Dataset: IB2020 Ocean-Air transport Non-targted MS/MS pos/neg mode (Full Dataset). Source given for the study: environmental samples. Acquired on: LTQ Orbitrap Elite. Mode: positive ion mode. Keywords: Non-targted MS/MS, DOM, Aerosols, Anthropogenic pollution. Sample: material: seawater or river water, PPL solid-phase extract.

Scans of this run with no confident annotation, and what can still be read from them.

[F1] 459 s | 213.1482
mz = 127.075, y = 42, ion = C7H11O2+
mz = 139.075, y = 15, ion = C8H11O2+
mz = 149.132, y = 12, ion = C11H17+
mz = 157.101, y = 22
mz = 169.101, y = 10
mz = 171.080, y = 15
mz = 171.117, y = 21
mz = 185.059, y = 12
mz = 185.095, y = 46
mz = 185.132, y = 28
mz = 195.117, y = 10
mz = 195.137, y = 100, ion = C12H19O2+
Best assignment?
Likely formula C12H20O3 ([M+H]+, ion C12H21O3+). This scan alone may not settle the call.

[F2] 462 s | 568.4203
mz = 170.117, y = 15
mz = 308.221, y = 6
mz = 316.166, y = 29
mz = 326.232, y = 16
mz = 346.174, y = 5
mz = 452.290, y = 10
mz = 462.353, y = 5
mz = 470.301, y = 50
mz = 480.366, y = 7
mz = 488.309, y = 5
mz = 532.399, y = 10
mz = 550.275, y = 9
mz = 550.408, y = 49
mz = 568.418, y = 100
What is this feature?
Neutral losses: H2O to 550.408. Fragments with one fitting formula: 170.117 C9H16NO2+.

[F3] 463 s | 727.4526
mz = 184.072, y = 2, ion = C9H12O4+•
mz = 210.073, y = 1
mz = 212.166, y = 1
mz = 673.416, y = 1, ion = C41H57N2O6+
mz = 691.424, y = 2
mz = 692.425, y = 1
mz = 709.438, y = 13, ion = C41H61N2O8+
mz = 710.442, y = 7
mz = 727.450, y = 100, ion = precursor
Best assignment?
Likely formula C41H62N2O9 ([M+H]+, ion C41H63N2O9+).

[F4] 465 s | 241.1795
mz = 209.153, y = 100, ion = C13H21O2+
mz = 213.090, y = 4
mz = 213.127, y = 6
Which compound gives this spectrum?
The ion is C14H25O3+. This scan alone may not settle the call.

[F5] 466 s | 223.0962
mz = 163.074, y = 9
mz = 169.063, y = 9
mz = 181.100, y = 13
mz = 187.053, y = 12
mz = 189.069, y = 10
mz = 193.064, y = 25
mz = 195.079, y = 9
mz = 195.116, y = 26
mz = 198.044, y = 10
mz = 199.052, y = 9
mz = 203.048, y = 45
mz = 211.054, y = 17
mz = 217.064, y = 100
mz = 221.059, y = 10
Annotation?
The ion is C12H15O4+. This scan alone may not settle the call.

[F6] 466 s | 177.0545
mz = 149.023, y = 100, ion = C8H5O3+
What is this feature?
Tentatively Monoethyl phthalate, CCOC(=O)c1ccccc1C(=O)O (C10H10O4, [M+H-H2O]+).
Chance of each structure for C10H10O4 [M+H-H2O]+: Monoethyl phthalate, CCOC(=O)c1ccccc1C(=O)O: 63%; none of these: 37%

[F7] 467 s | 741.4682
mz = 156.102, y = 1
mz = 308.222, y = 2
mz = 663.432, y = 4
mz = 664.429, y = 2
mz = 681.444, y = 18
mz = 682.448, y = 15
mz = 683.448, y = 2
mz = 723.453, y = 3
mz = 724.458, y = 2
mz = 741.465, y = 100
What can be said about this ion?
Ion formula probably C45H66NaO7+. This scan alone may not settle the call.

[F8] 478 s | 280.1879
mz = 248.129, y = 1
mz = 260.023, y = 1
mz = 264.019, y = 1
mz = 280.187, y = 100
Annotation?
The ion is C14H27NNaO3+. This ion alone may not settle the call.

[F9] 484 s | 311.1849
mz = 209.116, y = 63, ion = C12H17O3+
mz = 223.111, y = 15, ion = C16H15O+
mz = 235.169, y = 14, ion = C15H23O2+
mz = 237.110, y = 100, ion = C13H17O4+
mz = 237.163, y = 15
mz = 251.107, y = 21
mz = 251.144, y = 22
mz = 251.163, y = 13, ion = C15H23O3+
mz = 265.121, y = 13
mz = 265.158, y = 16
mz = 269.153, y = 16
mz = 283.132, y = 13
mz = 283.169, y = 18
mz = 293.151, y = 16
Annotation?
Ion formula probably C17H27O5+.

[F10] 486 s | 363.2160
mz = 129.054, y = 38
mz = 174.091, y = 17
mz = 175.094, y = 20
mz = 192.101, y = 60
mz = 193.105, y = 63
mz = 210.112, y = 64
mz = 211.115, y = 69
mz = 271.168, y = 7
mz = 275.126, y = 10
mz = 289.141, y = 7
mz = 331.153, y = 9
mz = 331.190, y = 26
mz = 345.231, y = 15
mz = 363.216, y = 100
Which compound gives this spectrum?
The ion is C21H31O5+. This scan alone may not settle the call.

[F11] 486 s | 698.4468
mz = 79.113, y = 4
mz = 127.124, y = 6
mz = 157.101, y = 4, ion = C12H13+
mz = 184.072, y = 9, ion = C9H12O4+•
mz = 201.006, y = 3
mz = 255.031, y = 3
mz = 383.157, y = 3
mz = 391.115, y = 4
mz = 500.366, y = 7
mz = 512.066, y = 3
mz = 518.382, y = 23, ion = C31H52NO5+
mz = 536.392, y = 51, ion = C31H54NO6+
mz = 552.727, y = 3
mz = 698.445, y = 100, ion = precursor
What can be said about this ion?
Ion formula probably C37H64NO11+.

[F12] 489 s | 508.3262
mz = 104.106, y = 100, ion = C5H14NO+
mz = 105.110, y = 4
mz = 132.101, y = 36, ion = C6H14NO2+
mz = 178.106, y = 9, ion = C7H16NO4+
mz = 508.324, y = 95, ion = precursor
Identity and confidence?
[M+H]+ of C28H45NO7; probably CCC=CCC=CCC=CCC=CCC=CCC(=O)OCC(O)COC(OCC[N+](C)(C)C)C(=O)[O-] or a near isomer.
Chance of each structure for C28H45NO7 [M+H]+: CCC=CCC=CCC=CCC=CCC=CCC(=O)OCC(O)COC(OCC[N+](C)(C)C)C(=O)[O-]: 71%; none of these: 29%

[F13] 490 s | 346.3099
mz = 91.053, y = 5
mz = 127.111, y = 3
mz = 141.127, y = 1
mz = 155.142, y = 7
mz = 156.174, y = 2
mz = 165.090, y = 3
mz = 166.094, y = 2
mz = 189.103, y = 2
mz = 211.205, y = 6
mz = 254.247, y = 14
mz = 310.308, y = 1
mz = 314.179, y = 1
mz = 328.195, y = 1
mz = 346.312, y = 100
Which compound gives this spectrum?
Tentative formulas, best first: C23H40NO+ (score 0.82, explains 62%). If right, neutral C23H39NO, [M+H]+. Assuming C23H40NO+: fragments: 254.247 C16H32NO+, 211.205 C14H27O+, 156.174 C10H22N+, 155.142 C10H19O+, 141.127 C9H17O+, 127.111 C8H15O+, 91.053 C7H7+.

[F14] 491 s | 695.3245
mz = 347.093, y = 5, ion = C12H20NaO10+
mz = 533.270, y = 40, ion = C27H42NaO9+
mz = 534.272, y = 10
mz = 695.321, y = 100, ion = precursor
Annotation?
Ion formula probably C33H52NaO14+. This scan alone may not settle the call.

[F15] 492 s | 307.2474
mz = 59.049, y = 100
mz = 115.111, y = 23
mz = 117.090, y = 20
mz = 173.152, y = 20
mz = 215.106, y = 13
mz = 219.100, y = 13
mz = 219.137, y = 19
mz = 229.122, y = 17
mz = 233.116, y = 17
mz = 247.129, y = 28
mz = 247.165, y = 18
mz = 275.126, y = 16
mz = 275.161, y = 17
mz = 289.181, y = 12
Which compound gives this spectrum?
Likely formula C16H34O5 ([M+H]+, ion C16H35O5+).

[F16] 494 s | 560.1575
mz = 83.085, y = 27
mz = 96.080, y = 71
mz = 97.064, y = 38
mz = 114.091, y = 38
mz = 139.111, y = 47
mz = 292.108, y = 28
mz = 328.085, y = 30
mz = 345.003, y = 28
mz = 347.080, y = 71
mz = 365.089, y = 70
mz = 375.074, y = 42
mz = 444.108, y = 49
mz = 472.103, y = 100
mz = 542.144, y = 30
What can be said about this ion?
Tentative formulas, best first: C19H34N3O12S2+ (score 0.10, explains 100%); C30H27ClN3O6+ (score 0.08, explains 96%). Neutral losses: H2O to 542.144. Fragments with one fitting formula: 139.111 C9H15O+, 114.091 C6H12NO+, 97.064 C6H9O+, 96.080 C6H10N+, 83.085 C6H11+.

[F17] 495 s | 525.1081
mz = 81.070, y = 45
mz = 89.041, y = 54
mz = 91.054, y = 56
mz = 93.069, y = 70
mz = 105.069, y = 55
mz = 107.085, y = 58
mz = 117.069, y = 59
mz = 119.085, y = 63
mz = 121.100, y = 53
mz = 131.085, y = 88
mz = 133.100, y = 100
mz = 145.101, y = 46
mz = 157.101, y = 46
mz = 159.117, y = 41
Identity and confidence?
Fragments with one fitting formula: 145.101 C11H13+, 133.100 C10H13+, 131.085 C10H11+, 121.100 C9H13+, 119.085 C9H11+, 117.069 C9H9+, 107.085 C8H11+, 105.069 C8H9+, 93.069 C7H9+, 91.054 C7H7+, 81.070 C6H9+. Possible markers: 91.054 (benzyl or tropylium).

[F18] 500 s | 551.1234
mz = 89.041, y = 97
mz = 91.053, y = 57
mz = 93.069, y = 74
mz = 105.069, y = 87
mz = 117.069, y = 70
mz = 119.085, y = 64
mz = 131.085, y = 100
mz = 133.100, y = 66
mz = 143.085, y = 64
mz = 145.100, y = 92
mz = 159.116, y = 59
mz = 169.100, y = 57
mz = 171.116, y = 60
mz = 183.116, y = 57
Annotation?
Fragments with one fitting formula: 171.116 C13H15+, 169.100 C13H13+, 159.116 C12H15+, 145.100 C11H13+, 143.085 C11H11+, 133.100 C10H13+, 131.085 C10H11+, 119.085 C9H11+, 117.069 C9H9+, 105.069 C8H9+, 93.069 C7H9+, 91.053 C7H7+. Possible markers: 91.053 (benzyl or tropylium).

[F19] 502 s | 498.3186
mz = 104.106, y = 48, ion = C5H14NO+
mz = 184.072, y = 100, ion = C5H15NO4P+
mz = 448.280, y = 5, ion = C22H43NO6P+
mz = 498.316, y = 11, ion = precursor
Best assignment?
Tentatively the lipid LPC 15:0;O (C23H48NO8P, [M+H]+).

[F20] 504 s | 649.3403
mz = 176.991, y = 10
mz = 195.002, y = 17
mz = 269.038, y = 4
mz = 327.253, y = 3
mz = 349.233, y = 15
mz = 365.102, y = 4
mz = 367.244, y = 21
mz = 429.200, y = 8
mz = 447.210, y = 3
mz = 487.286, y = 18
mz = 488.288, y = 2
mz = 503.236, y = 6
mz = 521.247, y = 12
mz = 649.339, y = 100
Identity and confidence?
The ion is C29H54NaO14+. This scan alone may not settle the call.

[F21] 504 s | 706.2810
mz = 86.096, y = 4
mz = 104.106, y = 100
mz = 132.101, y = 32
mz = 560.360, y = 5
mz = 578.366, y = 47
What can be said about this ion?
Fragments with one fitting formula: 132.101 C6H14NO2+, 104.106 C5H14NO+. Possible markers: 104.106 (choline).

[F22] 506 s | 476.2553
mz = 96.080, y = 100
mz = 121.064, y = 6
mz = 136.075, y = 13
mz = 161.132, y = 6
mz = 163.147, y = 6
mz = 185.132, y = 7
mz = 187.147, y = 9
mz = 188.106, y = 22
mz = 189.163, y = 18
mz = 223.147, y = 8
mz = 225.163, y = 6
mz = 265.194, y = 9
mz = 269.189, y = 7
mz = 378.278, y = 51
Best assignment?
Tentative formulas, best first: C26H39NO5P+ (score 0.33, explains 100%). Neutral losses: H3PO4 to 378.278. Fragments with one fitting formula: 163.147 C12H19+, 161.132 C12H17+, 136.075 C8H10NO+, 121.064 C8H9O+, 96.080 C6H10N+.

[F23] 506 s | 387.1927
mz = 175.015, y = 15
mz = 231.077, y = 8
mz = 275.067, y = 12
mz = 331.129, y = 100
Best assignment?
Ion formula probably C21H27N2O5+. This scan alone may not settle the call.

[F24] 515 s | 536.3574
mz = 104.106, y = 100, ion = C5H14NO+
mz = 132.101, y = 33, ion = C6H14NO2+
mz = 178.107, y = 10, ion = C7H16NO4+
mz = 536.355, y = 85, ion = precursor
Best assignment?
Tentatively LDGCC 20:5, CCC=CCC=CCC=CCC=CCC=CCCCC(=O)OCC(O)COC(OCC[N+](C)(C)C)C(=O)[O-] or a related isomer (C30H49NO7, [M+H]+). This scan alone may not settle the call.
Chance of each structure for C30H49NO7 [M+H]+: LDGCC 20:5, CCC=CCC=CCC=CCC=CCC=CCCCC(=O)OCC(O)COC(OCC[N+](C)(C)C)C(=O)[O-]: 11%; none of these: 89%

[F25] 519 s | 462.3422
mz = 104.106, y = 55, ion = C5H14NO+
mz = 105.110, y = 4
mz = 132.101, y = 16, ion = C6H14NO2+
mz = 462.341, y = 100, ion = precursor
Annotation?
Tentatively LDGCC 14:0, CCCCCCCCCCCCCC(=O)OCC(O)COC(OCC[N+](C)(C)C)C(=O)[O-] or a related isomer (C24H47NO7, [M+H]+).
Chance of each structure for C24H47NO7 [M+H]+: LDGCC 14:0, CCCCCCCCCCCCCC(=O)OCC(O)COC(OCC[N+](C)(C)C)C(=O)[O-]: 63%; none of these: 37%

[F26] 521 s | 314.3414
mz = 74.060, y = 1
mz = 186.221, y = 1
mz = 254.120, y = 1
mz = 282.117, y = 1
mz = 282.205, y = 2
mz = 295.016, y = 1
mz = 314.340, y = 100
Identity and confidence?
Ion formula probably C20H44NO+.

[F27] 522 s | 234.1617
mz = 81.069, y = 4, ion = C6H9+
mz = 83.085, y = 8, ion = C6H11+
mz = 97.101, y = 8, ion = C7H13+
mz = 100.075, y = 4, ion = C5H10NO+
mz = 107.085, y = 4, ion = C8H11+
mz = 111.080, y = 4, ion = C7H11O+
mz = 114.091, y = 5, ion = C6H12NO+
mz = 121.101, y = 4, ion = C9H13+
mz = 125.095, y = 3, ion = C8H13O+
mz = 128.106, y = 4, ion = C7H14NO+
mz = 163.147, y = 22
mz = 181.158, y = 13
mz = 198.184, y = 20, ion = C12H24NO+
mz = 234.161, y = 100, ion = precursor
What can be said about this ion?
Ion formula probably C12H25ClNO+.

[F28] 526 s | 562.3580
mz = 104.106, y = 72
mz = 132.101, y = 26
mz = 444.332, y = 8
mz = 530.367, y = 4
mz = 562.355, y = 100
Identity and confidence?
Fragments with one fitting formula: 132.101 C6H14NO2+, 104.106 C5H14NO+. Possible markers: 104.106 (choline).

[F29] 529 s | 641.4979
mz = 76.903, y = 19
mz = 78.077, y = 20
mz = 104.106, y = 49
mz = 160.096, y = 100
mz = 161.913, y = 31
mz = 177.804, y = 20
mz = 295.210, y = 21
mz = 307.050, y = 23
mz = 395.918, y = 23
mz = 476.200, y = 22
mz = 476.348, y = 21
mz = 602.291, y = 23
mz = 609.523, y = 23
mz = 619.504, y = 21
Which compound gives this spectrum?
Ion formula probably C37H69O8+. This scan alone may not settle the call.
